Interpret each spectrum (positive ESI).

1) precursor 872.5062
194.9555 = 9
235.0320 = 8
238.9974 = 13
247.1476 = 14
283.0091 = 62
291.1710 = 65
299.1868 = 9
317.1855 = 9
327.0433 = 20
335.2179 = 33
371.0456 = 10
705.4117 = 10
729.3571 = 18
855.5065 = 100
Ion formula probably C48H74NO13+. A better scan would help confirm this. Retention 15.7 min.
Assigned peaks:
m/z 855.5065 C48H73NO12+•
m/z 335.2179 C20H31O4+
m/z 291.1710 C21H23O+
m/z 247.1476 C19H19+

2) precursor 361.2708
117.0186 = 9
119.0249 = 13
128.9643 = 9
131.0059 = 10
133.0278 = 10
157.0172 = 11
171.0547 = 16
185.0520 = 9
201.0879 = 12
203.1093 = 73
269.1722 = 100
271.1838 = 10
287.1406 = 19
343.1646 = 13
The ion is C23H37O3+. A better scan would help confirm this. Some main peaks are unassigned, so the spectrum may be mixed. Retention 15.8 min.

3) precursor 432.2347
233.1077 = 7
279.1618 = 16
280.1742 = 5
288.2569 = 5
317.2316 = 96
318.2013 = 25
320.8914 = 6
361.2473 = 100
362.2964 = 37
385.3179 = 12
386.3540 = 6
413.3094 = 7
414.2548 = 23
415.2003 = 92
Ion formula probably C24H34NO6+. A better scan would help confirm this. Retention 15.8 min.

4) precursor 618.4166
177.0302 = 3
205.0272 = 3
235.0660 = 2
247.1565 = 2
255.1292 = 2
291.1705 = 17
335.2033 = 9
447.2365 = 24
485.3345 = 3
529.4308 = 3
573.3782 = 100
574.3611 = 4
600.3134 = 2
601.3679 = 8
Ion formula probably C32H60NO10+. A better scan would help confirm this. Some main peaks are unassigned, so the spectrum may be mixed. Retention 15.9 min.

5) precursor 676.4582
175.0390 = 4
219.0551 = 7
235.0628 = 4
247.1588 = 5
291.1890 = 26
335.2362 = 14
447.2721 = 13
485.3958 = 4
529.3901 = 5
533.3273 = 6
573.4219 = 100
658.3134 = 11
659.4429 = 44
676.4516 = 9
Ion formula probably C35H66NO11+. A better scan would help confirm this. Retention 16.0 min.
Assigned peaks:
m/z 676.4516 C35H66NO11+ precursor
m/z 533.3273 C27H49O10+
m/z 485.3958 C32H53O3+
m/z 335.2362 C24H31O+

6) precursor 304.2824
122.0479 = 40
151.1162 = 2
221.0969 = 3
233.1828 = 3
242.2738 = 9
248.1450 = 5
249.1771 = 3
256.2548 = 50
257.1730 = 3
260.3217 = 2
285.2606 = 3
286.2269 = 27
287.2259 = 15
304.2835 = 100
The ion is C17H38NO3+. A better scan would help confirm this. Retention 16.0 min.

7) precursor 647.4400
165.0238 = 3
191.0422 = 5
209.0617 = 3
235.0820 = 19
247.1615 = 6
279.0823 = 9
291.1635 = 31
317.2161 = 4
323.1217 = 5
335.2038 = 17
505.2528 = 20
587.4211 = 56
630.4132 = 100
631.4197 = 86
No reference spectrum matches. No confident formula. Losses from the precursor: NH3 to 630.4132, C2H4O2 to 587.4211. Retention 16.0 min.

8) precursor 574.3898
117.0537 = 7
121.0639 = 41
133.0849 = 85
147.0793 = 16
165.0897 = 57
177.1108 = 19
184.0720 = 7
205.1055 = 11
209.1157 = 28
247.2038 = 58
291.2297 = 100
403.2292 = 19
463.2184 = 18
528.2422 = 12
Tentatively CCCCCCCCCc1ccc(OCCOCCOCCOCCOCCOCCOCCC(=O)O)cc1 (C30H52O9, [M+NH4]+). Retention 16.0 min.
Structure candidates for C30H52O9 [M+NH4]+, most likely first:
CCCCCCCCCc1ccc(OCCOCCOCCOCCOCCOCCOCCC(=O)O)cc1 0.56
CCCCCCCCCc1ccc(OCCOCCOCCOCCOCCOCCOCC(=O)OC)cc1 0.04
something else 0.40
Assigned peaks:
m/z 403.2292 C20H35O8+
m/z 291.2297 C19H31O2+
m/z 247.2038 C17H27O+
m/z 209.1157 C12H17O3+
m/z 205.1055 C9H17O5+
m/z 177.1108 C8H17O4+
m/z 165.0897 C10H13O2+
m/z 147.0793 C10H11O+
m/z 133.0849 C6H13O3+
m/z 121.0639 C8H9O+
m/z 117.0537 C5H9O3+

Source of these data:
Organism or sample type: Homo sapiens
Mass spectrometer: LTQ Orbitrap Velos
Preparation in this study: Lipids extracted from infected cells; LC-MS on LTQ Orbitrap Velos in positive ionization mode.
Dose: MOI 5
Method: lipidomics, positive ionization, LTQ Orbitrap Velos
Strain: 2B4
Time: 0 h post-infection
Treatment: icSARS-CoV infection
Material: cells
Study: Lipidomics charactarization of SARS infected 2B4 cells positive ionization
